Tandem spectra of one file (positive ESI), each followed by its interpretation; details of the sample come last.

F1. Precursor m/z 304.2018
304.202	100 "precursor"
288.183	2
287.176	13 "C17H23N2O2+ (NH3 lost)"
287.147	1
287.081	9
273.134	5
265.100	3
247.089	4
239.030	4
232.116	10
231.113	73 "C13H15N2O2+ (C4H11N lost)"
221.018	2
207.056	3
189.046	2
177.068	15
165.068	4
153.067	6
149.043	5
148.039	50 "C8H6NO2+"
140.145	4
124.122	5
123.117	41 "C9H15+"
95.087	2
84.082	6
81.071	8 "C6H9+"
What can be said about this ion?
Ion C17H26N3O2+, likely [M+H]+ of C17H25N3O2; structure open. Retention 1.9 min.
Possible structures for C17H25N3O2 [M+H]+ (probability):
- CC1(C)CC(NC(=O)c2cccc(C(N)=O)c2)CC(C)(C)N1, p=15%
- CC1(C)CC(NC(=O)c2ccc(C(N)=O)cc2)CC(C)(C)N1 (in silico), p=13%
- something else, p=72%

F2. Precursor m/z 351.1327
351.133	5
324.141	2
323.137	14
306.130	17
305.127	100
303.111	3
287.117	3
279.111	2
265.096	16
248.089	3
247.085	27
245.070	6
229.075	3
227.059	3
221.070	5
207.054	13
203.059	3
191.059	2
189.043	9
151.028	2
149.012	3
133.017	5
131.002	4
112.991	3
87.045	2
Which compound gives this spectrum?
Mass differences fit CO to 323.137, CH2O2 to 305.127. Formula: undetermined. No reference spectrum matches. Retention 1.9 min.

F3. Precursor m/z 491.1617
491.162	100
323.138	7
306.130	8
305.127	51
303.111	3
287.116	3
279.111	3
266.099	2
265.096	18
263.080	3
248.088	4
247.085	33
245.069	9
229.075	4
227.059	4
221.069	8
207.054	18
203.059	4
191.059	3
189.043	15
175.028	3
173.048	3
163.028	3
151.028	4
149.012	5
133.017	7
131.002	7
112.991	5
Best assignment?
Likely metal adduct ion. Retention 1.9 min.

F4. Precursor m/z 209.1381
209.141	11 "precursor"
193.086	7
191.034	11
167.070	6
165.091	6
165.054	4
163.075	4
151.075	11
149.096	7
149.060	12
147.103	6
147.080	4
133.086	21
125.060	4
123.081	6 "C8H11O+ (CH10O4 lost)"
121.065	4 "C8H9O+ (CH12O4 lost)"
119.086	4 "C9H11+ (H10O5 lost)"
109.065	8 "C7H9O+"
107.086	4 "C8H11+"
105.070	4
105.034	5
104.079	6
103.076	100 "C5H11O2+"
99.044	5 "C5H7O2+"
97.065	4 "C6H9O+"
95.050	5 "C6H7O+"
93.071	4
89.060	63 "C4H9O2+"
Best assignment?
[M+H]+ of C9H20O5; best candidate, uncertain: COCCOCCOCCOCCO. Retention 1.5 min.
Possible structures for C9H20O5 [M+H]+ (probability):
- COCCOCCOCCOCCO, p=54%
- something else, p=46%

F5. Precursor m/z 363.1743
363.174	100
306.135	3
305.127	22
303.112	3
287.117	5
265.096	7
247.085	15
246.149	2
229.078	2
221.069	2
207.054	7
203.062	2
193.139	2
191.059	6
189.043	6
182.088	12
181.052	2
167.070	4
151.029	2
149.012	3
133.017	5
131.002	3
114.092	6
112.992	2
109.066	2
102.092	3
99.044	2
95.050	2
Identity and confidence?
Possibly a dimer of the ion at 182.088. Low-mass fragments fit 114.092 C6H12NO+, 102.092 C5H12NO+, 99.044 C5H7O2+. Formula: undetermined. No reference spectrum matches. Retention 2.4 min.

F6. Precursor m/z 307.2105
307.211	19 "precursor"
225.091	18
211.075	40
191.130	18
182.088	85
181.049	22
173.118	47 "C9H17O3+"
165.093	10
133.086	76
123.081	14 "C8H11O+"
121.066	11 "C8H9O+"
117.091	26 "C6H13O2+"
116.079	11
115.076	100 "C6H11O2+"
114.092	65
113.060	52 "C6H9O2+"
109.065	17 "C7H9O+"
107.086	15 "C8H11+"
99.081	44 "C6H11O+"
99.044	15 "C5H7O2+"
97.065	50 "C6H9O+"
95.050	11 "C6H7O+"
91.040	10
87.045	16 "C4H7O2+"
85.065	15 "C5H9O+"
81.071	12 "C6H9+"
79.056	10
75.045	94 "C3H7O2+"
Best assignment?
Ion formula probably C15H31O6+. Retention 2.4 min.

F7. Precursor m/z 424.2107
424.212	20 "precursor"
397.220	6
396.217	22 "C24H30NO4+ (CO lost)"
380.211	2
379.209	24
378.206	100 "C24H28NO3+ (CH2O2 lost)"
360.196	5 "C24H26NO2+ (CH2O2 + H2O lost)"
What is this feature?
Ion formula probably C25H30NO5+. Retention 2.0 min.

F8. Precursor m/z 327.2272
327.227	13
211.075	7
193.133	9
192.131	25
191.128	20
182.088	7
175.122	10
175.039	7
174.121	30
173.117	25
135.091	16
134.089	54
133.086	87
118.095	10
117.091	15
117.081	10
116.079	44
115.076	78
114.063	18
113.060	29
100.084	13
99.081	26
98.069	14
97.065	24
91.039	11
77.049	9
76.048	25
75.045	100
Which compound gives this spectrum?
Low-mass fragments fit 173.117 C9H17O3+, 117.091 C6H13O2+, 115.076 C6H11O2+, 113.060 C6H9O2+, 99.081 C6H11O+, 97.065 C6H9O+, 91.039 C3H7O3+, 75.045 C3H7O2+. Tentative formulas, best first: C17H31N2O4+ 0.30. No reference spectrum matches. Retention 2.4 min.

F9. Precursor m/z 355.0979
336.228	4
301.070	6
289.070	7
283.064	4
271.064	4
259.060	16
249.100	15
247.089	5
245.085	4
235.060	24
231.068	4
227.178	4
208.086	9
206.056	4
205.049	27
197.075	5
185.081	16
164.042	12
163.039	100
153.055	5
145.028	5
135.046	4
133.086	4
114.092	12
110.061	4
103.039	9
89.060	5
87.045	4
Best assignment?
Low-mass fragments fit 153.055 C8H9O3+, 114.092 C6H12NO+, 103.039 C4H7O3+, 89.060 C4H9O2+. Formula: undetermined. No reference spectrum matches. Retention 1.8 min.

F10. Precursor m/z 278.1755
278.175	87 "precursor"
149.023	32 "C8H5O3+"
128.107	15 "C7H14NO+"
103.039	7 "C4H7O3+"
98.098	4
87.046	3
86.061	4
85.085	7
84.081	100 "C5H10N+"
Which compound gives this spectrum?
Ion C16H24NO3+, likely [M+H]+ of C16H23NO3; structure open. Retention 1.5 min.
Possible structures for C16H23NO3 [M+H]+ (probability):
- COc1ccc(C2CC(O)CC3CCCCN32)cc1O, p=28%
- OCc1ccc(C2CC(O)CC3CCCCN32)cc1O, p=4%
- something else, p=68%

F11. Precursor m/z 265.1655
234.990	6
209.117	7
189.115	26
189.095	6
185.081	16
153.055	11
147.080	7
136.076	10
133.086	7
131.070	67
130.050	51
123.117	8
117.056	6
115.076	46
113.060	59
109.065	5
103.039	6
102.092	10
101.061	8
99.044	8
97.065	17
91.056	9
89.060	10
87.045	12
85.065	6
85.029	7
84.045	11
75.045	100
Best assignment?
Low-mass fragments fit 136.076 C8H10NO+, 131.070 C6H11O3+, 115.076 C6H11O2+, 103.039 C4H7O3+, 102.092 C5H12NO+, 89.060 C4H9O2+, 87.045 C4H7O2+, 85.065 C5H9O+, 84.045 C4H6NO+, 75.045 C3H7O2+. Formula: undetermined. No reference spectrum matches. Retention 1.8 min.

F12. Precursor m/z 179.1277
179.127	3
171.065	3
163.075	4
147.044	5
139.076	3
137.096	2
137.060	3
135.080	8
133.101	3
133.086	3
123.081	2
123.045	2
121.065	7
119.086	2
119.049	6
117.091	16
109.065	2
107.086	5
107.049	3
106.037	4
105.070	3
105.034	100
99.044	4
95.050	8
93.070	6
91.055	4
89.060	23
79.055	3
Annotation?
Ion formula probably C8H19O4+. Some main peaks are unassigned, so the spectrum may be mixed. Retention 1.6 min.

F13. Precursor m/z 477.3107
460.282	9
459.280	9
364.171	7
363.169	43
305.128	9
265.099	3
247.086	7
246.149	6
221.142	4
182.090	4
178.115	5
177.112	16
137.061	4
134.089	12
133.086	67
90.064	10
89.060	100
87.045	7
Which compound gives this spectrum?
[M+NH4]+ of C20H42O11, probably decaethylene glycol, OCCOCCOCCOCCOCCOCCOCCOCCOCCOCCO. The selected precursor is its M+1 isotope peak. Retention 2.3 min.

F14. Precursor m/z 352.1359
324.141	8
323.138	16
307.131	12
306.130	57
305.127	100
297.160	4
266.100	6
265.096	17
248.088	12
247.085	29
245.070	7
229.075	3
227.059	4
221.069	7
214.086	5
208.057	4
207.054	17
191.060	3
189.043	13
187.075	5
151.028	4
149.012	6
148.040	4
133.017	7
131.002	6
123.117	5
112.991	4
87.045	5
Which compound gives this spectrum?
Likely iron adduct ion: FeC12H30N3O3S+. Retention 1.9 min.

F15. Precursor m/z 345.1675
327.230	13
299.091	6
289.162	5
245.186	11
229.084	43 "C12H14NaO3+"
228.159	10
211.075	18
193.052	7
181.086	8 "C10H13O3+"
181.050	6 "C9H9O4+"
175.078	12
167.070	10 "C9H11O3+"
153.031	20 "C9H6NaO+"
149.096	15 "C10H13O+"
149.060	8 "C9H9O2+"
147.044	9 "C9H7O2+"
137.060	17 "C8H9O2+"
133.086	12
123.044	6 "C7H7O2+"
117.091	28 "C6H13O2+"
114.092	35
113.000	100
109.065	5 "C7H9O+"
107.049	32 "C7H7O+"
99.045	6 "C5H7O2+"
93.070	5 "C7H9+"
89.060	17
85.029	7 "C4H5O2+"
Identity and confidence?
Ion formula probably C18H26NaO5+. Retention 2.2 min.
Possible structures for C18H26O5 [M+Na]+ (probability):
- Cytosporone b, CCCCCCCC(=O)c1c(O)cc(O)cc1CC(=O)OCC, p=25%
- rezishanone D, CC=CCCC(=O)C1=C(O)C2(C)C(=O)C(C)(O)C1CC2OCC, p=4%
- something else, p=71%

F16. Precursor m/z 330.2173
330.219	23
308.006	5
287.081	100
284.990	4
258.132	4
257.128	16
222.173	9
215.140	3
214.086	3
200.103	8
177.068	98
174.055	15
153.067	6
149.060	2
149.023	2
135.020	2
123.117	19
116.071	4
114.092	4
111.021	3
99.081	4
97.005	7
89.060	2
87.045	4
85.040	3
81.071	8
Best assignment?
Low-mass fragments fit 123.117 C9H15+, 81.071 C6H9+. Formula: undetermined. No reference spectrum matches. Retention 1.9 min.

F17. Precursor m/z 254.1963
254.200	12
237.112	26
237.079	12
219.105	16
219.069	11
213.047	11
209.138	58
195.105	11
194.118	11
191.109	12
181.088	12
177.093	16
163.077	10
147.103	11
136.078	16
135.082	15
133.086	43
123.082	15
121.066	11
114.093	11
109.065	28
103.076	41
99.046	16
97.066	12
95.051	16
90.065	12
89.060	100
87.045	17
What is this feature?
Ion C11H28NO5+, likely [M+NH4]+ of C11H24O5; structure open. Retention 1.6 min.

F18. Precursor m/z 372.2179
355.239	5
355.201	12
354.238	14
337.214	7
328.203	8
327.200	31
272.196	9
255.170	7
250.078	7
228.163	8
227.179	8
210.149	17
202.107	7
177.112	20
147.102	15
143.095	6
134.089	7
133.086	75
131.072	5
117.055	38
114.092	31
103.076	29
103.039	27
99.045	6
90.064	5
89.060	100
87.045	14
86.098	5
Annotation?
Low-mass fragments fit 147.102 C7H15O3+, 117.055 C5H9O3+, 114.092 C6H12NO+, 103.076 C5H11O2+, 103.039 C4H7O3+, 99.045 C5H7O2+, 89.060 C4H9O2+, 87.045 C4H7O2+. Formula: undetermined. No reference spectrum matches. Retention 2.2 min.

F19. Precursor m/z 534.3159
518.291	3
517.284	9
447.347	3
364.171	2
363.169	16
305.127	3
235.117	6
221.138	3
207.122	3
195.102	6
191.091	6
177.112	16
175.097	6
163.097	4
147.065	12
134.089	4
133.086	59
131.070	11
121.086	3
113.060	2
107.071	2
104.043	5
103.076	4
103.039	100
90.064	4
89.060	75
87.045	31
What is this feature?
Low-mass fragments fit 131.070 C6H11O3+, 103.039 C4H7O3+, 89.060 C4H9O2+, 87.045 C4H7O2+. Formula: undetermined. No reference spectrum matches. Retention 2.4 min.

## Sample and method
Listed for the study as a whole: Homo sapiens, environmental samples
Acquired on: Orbitrap (Q-Exactive)
Study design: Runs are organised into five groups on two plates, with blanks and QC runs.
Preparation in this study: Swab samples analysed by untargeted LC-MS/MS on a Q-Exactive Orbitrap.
Material: swab
